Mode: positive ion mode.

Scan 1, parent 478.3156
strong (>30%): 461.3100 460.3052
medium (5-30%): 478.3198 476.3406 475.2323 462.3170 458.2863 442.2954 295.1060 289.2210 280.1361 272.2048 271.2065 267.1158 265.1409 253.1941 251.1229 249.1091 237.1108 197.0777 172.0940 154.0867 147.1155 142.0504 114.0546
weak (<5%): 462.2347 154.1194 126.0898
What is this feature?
Ion C27H44NO6+, likely [M+H]+ of C27H43NO6; structure open. Likely class: Steroids and steroid derivatives. It comes off at 234 s.
Ranked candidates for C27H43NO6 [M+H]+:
  Pingbeimine C, CC1CCC2N(C1)CC1C(C(O)CC3(O)C1CC1C3C(O)C(=O)C3CC(O)CCC31C)C2(C)O: 34%
  CC1CCC2N(C1)CC1CC3CC4C(C(O)C(=O)C5CC(O)CCC54C)C3(O)C(O)C1C2(C)O: 4%
  none of these: 62%
Fragment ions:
  478.3198 = precursor
  460.3052 = C27H42NO5+ (loss of H2O)
  253.1941 = C19H25+
  147.1155 = C11H15+
  114.0546 = C5H8NO2+

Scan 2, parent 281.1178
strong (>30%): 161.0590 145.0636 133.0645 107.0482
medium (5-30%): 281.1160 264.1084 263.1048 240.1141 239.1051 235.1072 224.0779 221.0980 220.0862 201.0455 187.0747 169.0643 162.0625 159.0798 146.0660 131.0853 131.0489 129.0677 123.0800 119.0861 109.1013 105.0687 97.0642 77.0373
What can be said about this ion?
Composition C18H17O3+; not identified further. It comes off at 241 s.
Ranked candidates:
  Enterolactone, O=C1OCC(Cc2cccc(O)c2)C1Cc1cccc(O)c1 as [M+H-H2O]+: 24%
  O=CC(=Cc1ccc(O)cc1)CC=Cc1ccc(O)cc1 as [M+H]+: 9%
  none of these: 67%
Fragment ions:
  281.1160 = precursor
  263.1048 = C18H15O2+ (loss of H2O)
  239.1051 = C16H15O2+ (loss of C2H2O)
  187.0747 = C12H11O2+ (loss of C6H6O)
  169.0643 = C12H9O+
  161.0590 = C10H9O2+
  159.0798 = C11H11O+
  145.0636 = C10H9O+
  133.0645 = C9H9O+
  131.0853 = C10H11+
  131.0489 = C9H7O+
  107.0482 = C7H7O+
  105.0687 = C8H9+
  97.0642 = C6H9O+
  77.0373 = C6H5+

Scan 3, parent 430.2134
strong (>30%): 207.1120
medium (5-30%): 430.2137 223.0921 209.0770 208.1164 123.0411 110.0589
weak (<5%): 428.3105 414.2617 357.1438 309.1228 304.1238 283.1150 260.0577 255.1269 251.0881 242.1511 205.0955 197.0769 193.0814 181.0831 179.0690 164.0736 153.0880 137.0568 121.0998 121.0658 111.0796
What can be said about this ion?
Ion formula probably C23H29FN3O4+. It comes off at 247 s.
Ranked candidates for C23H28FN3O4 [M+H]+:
  Cc1nc2n(c(=O)c1CCN1CCC(C(=O)c3ccc(F)cc3O)CC1)CCCC2O: 12%
  Cc1nc2n(c(=O)c1CCN1CCC(C(=O)c3ccc(O)cc3F)CC1)CCCC2O: 4%
  Cc1nc2n(c(=O)c1CCN1CCC(C(=O)c3ccc(F)cc3O)CC1)C(O)CCC2 (in silico): 3%
  none of these: 81%
Fragment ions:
  430.2137 = precursor
  207.1120 = C11H15N2O2+
  110.0589 = C6H8NO+

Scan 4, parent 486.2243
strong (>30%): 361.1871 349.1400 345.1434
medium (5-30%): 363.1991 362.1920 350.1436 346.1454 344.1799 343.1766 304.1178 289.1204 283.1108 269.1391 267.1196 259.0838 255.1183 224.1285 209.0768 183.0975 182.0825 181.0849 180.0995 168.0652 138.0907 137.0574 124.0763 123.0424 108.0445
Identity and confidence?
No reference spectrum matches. Formula: undetermined. Fragments with one fitting formula: 168.0652 C8H10NO3+, 138.0907 C8H12NO+, 108.0445 C6H6NO+. It comes off at 265 s.

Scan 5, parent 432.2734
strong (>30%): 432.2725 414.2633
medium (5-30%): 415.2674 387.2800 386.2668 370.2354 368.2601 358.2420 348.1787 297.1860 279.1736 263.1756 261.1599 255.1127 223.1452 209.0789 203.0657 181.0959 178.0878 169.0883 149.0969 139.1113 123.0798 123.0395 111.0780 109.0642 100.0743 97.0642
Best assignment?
Composition C25H38NO5+; not identified further. A better scan would help confirm this. It comes off at 274 s.
Fragment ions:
  432.2725 = precursor
  414.2633 = C25H36NO4+ (loss of H2O)
  386.2668 = C24H36NO3+ (loss of CH2O2)
  370.2354 = C23H32NO3+ (loss of C2H6O2)
  348.1787 = C19H26NO5+ (loss of C6H12)
  139.1113 = C9H15O+
  109.0642 = C7H9O+
  100.0743 = C5H10NO+
  97.0642 = C6H9O+

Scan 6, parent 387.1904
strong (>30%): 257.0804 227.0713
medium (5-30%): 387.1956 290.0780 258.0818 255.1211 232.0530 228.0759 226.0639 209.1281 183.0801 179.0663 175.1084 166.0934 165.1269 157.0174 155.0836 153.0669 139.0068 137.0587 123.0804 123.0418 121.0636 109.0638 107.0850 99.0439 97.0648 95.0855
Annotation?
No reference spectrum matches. Formula: undetermined. Fragments with one fitting formula: 165.1269 C11H17O+, 107.0850 C8H11+, 99.0439 C5H7O2+, 97.0648 C6H9O+, 95.0855 C7H11+. It comes off at 279 s.

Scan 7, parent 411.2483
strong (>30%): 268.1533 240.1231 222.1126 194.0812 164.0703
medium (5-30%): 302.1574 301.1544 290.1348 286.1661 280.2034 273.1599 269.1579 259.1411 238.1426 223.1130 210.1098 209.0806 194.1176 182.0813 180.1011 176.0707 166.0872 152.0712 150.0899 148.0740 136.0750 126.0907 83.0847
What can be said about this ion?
Ion C21H35N2O6+, likely [M+H]+ of C21H34N2O6; structure open. It comes off at 283 s.
Fragment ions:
  268.1533 = C14H22NO4+
  238.1426 = C13H20NO3+
  194.1176 = C11H16NO2+
  194.0812 = C10H12NO3+
  182.0813 = C9H12NO3+
  180.1011 = C10H14NO2+
  176.0707 = C10H10NO2+
  164.0703 = C9H10NO2+
  150.0899 = C9H12NO+
  136.0750 = C8H10NO+
  126.0907 = C7H12NO+
  83.0847 = C6H11+

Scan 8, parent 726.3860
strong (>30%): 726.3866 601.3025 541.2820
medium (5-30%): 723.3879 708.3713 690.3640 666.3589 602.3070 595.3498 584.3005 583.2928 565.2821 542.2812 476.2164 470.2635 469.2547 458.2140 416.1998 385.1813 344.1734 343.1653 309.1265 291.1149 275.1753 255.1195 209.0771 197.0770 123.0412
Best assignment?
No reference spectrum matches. Formula: undetermined. Mass differences fit H2O to 708.3713, 2 H2O to 690.3640. It comes off at 343 s.

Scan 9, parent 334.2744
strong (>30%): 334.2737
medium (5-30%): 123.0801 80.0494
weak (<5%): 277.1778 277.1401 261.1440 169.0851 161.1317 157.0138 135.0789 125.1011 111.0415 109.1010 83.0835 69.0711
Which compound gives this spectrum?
Ion formula probably C21H36NO2+. It comes off at 347 s.
Fragment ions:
  334.2737 = precursor
  161.1317 = C12H17+
  135.0789 = C9H11O+
  109.1010 = C8H13+
  80.0494 = C5H6N+

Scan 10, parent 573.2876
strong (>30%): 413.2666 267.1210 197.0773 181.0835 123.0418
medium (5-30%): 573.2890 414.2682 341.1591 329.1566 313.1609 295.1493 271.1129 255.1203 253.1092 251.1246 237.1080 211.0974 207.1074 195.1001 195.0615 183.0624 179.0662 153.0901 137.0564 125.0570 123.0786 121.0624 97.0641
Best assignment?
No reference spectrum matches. Formula: undetermined. Fragments with one fitting formula: 97.0641 C6H9O+. It comes off at 368 s.

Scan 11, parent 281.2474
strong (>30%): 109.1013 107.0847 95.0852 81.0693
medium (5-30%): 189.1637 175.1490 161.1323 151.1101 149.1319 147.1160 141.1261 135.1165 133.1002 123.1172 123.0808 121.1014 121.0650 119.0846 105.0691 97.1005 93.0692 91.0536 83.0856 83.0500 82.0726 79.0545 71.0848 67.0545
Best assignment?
Tentatively the lipid FA 18:1;O (C18H34O3, [M+H-H2O]+). It comes off at 467 s.
Fragment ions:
  151.1101 = C10H15O+
  149.1319 = C11H17+
  147.1160 = C11H15+
  141.1261 = C9H17O+
  135.1165 = C10H15+
  133.1002 = C10H13+
  123.1172 = C9H15+
  121.1014 = C9H13+
  121.0650 = C8H9O+
  119.0846 = C9H11+
  109.1013 = C8H13+
  107.0847 = C8H11+
  105.0691 = C8H9+
  97.1005 = C7H13+
  95.0852 = C7H11+
  93.0692 = C7H9+
  91.0536 = C7H7+
  83.0856 = C6H11+
  81.0693 = C6H9+
  79.0545 = C6H7+
  71.0848 = C5H11+
  67.0545 = C5H7+

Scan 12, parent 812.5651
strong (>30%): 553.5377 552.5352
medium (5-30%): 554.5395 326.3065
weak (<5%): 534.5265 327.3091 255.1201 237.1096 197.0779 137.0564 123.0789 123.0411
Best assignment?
Ion formula probably C41H83NO12P+. It comes off at 538 s.

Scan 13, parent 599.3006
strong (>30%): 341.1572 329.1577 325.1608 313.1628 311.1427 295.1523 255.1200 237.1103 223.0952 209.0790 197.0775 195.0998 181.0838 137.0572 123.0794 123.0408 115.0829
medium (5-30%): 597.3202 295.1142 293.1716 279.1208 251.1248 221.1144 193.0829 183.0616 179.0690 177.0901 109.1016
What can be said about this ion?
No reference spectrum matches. Formula: undetermined. It comes off at 582 s.

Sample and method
Study organism: Homo sapiens
Acquired on: maXis
Sample metadata: extract: ethanol; method: C18 RP-UHPLC, positive polarity, Bruker maXis Impact
Project: CIAO C18-LC-MS/MS Positive Polarity
Keywords: fecal, plasma, food
Repository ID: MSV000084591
